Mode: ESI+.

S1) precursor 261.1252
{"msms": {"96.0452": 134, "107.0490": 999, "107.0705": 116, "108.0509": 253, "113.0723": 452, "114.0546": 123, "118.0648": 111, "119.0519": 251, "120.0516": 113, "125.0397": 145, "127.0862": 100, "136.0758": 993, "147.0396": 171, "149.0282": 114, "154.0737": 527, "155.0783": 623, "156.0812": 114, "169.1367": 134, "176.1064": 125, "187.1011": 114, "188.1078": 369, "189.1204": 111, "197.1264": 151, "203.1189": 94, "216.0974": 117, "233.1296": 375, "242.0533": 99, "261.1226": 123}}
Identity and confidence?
Likely cyclo(tyrosyl-prolyl), O=C1NC(Cc2ccc(O)cc2)C(=O)N2CCCC12 or a close isomer (C14H16N2O3, [M+H]+). (p = 0.86). tR 1.3 min.
Candidates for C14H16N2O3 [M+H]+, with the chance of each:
  cyclo(tyrosyl-prolyl), O=C1NC(Cc2ccc(O)cc2)C(=O)N2CCCC12, p=0.86
  other, p=0.14
Assigned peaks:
  96.0452 = C5H6NO+
  107.0490 = C7H7O+
  107.0705 = C4H11O3+
  114.0546 = C5H8NO2+
  118.0648 = C8H8N+
  127.0862 = C6H11N2O+
  136.0758 = C8H10NO+
  176.1064 = C11H14NO+ (C3H3NO2 lost)
  188.1078 = C12H14NO+ (C2H3NO2 lost)
  203.1189 = C12H15N2O+ (C2H2O2 lost)
  233.1296 = C13H17N2O2+ (CO lost)
  261.1226 = precursor

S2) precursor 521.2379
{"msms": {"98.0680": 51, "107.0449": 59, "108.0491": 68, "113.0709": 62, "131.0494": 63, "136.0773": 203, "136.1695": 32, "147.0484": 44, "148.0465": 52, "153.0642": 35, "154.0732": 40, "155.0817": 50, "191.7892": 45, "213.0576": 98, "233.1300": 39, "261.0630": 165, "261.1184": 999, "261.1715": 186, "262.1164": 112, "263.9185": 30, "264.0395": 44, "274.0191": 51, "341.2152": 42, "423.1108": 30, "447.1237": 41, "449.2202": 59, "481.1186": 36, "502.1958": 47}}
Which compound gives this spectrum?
The ion is C28H33N4O6+. A better scan would help confirm this. (p = 0.98). tR 1.5 min.
Candidates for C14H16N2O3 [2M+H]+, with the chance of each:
  cyclo(tyrosyl-prolyl), O=C1NC(Cc2ccc(O)cc2)C(=O)N2CCCC12, p=0.30
  other, p=0.70
Assigned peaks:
  107.0449 = C2H7N2O3+
  113.0709 = C5H9N2O+
  131.0494 = C9H7O+
  155.0817 = C7H11N2O2+
  261.1184 = C9H17N4O5+
  261.1715 = C14H21N4O+
  262.1164 = C13H16N3O3+
  449.2202 = C25H29N4O4+ (C3H4O2 lost)

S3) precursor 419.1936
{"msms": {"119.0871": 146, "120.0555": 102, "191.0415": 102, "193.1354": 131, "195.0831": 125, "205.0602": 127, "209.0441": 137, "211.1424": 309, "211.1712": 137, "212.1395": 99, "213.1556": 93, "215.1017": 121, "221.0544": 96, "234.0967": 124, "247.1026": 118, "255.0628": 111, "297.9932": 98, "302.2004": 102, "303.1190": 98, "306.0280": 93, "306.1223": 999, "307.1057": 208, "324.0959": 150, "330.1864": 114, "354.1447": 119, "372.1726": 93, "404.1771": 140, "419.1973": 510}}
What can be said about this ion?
No formula scored well. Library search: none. tR 2.8 min.

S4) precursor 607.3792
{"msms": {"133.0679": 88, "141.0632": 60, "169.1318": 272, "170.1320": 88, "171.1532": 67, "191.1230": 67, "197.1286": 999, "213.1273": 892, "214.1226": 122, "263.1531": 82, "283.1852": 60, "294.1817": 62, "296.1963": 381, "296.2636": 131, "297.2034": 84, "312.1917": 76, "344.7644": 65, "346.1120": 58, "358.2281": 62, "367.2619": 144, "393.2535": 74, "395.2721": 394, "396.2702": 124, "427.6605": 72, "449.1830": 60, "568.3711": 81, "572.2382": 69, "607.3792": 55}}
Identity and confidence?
Ion C30H51N6O7+, likely [M+H]+ of C30H50N6O7; structure open. (p = 0.81). tR 3.0 min.
Candidates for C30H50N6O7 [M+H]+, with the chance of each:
  CC(C)C(NC(=O)C1CCCN1)C(=O)NC(C(=O)NC(C(=O)N1CCCC1C(=O)N1CCCC1C(=O)O)C(C)C)C(C)C, p=0.38
  other, p=0.62
Assigned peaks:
  197.1286 = C10H17N2O2+
  213.1273 = C15H17O+
  214.1226 = C14H16NO+
  263.1531 = C18H19N2+
  294.1817 = C15H24N3O3+
  296.1963 = C15H26N3O3+
  312.1917 = C15H26N3O4+
  358.2281 = C12H32N5O7+
  395.2721 = C18H39N2O7+
  568.3711 = C28H50N5O7+ (C2HN lost)
  607.3792 = precursor

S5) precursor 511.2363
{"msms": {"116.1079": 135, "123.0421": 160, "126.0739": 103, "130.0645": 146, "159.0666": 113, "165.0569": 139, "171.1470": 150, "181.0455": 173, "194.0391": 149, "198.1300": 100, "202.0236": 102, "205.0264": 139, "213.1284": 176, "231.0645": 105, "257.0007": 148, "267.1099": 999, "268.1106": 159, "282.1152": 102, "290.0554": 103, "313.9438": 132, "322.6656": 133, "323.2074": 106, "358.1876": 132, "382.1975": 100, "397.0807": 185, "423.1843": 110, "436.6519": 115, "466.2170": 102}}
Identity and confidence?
Precursor loses CH3NO to 466.2170. By mass alone: 116.1079 C6H14NO+. No formula scored well. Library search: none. tR 3.1 min.

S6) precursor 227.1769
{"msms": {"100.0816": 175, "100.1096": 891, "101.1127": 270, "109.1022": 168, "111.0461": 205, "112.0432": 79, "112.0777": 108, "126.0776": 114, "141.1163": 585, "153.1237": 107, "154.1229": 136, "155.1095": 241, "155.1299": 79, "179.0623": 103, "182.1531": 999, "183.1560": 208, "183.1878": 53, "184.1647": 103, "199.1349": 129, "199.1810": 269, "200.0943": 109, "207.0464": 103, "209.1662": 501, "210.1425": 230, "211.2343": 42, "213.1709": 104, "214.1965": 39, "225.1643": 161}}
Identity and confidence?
Precursor loses H2O to 209.1662, CO to 199.1810. By mass alone: 109.1022 C8H13+. No formula scored well. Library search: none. tR 3.2 min.

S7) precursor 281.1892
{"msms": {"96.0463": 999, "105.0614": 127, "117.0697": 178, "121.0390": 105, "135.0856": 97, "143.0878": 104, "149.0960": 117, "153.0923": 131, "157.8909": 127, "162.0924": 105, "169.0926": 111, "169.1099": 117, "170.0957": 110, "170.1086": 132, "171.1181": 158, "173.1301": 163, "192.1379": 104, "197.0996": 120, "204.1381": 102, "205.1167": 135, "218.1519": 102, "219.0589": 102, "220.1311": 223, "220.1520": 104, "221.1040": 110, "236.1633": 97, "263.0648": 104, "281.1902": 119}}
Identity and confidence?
By mass alone: 117.0697 C9H9+. No formula scored well. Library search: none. tR 3.3 min.

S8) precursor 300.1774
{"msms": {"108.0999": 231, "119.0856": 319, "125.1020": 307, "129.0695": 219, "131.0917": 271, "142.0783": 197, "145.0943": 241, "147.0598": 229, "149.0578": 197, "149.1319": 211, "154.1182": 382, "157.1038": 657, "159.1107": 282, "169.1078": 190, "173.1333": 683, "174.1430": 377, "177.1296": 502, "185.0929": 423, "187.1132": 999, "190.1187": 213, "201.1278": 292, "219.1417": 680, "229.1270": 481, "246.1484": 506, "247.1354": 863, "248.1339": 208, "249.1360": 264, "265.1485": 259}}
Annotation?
Ion formula probably C15H26NO5+. A better scan would help confirm this. Some main peaks are unassigned, so the spectrum may be mixed. tR 3.5 min.

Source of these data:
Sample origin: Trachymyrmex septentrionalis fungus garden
MS platform: maXis
Material: fungus garden
Extract: DCM:MeOH 2:1
Method: C18 UHPLC, maXis Q-TOF ESI
Project: 20180213 NSF FGA metadata MassIVE
Keywords: Fungus-growing Ants, Trachymyrmex septentrionalis
